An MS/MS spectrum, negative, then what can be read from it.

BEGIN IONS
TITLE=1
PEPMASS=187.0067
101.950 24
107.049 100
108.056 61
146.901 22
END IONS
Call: Likely formula C7H8O4S ([M-H]-, ion C7H7O4S-). Some main peaks are unassigned, so the spectrum may be mixed. RT 14.3 min. CE 15.

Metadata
Instrument: Waters SYNAPT G2-S
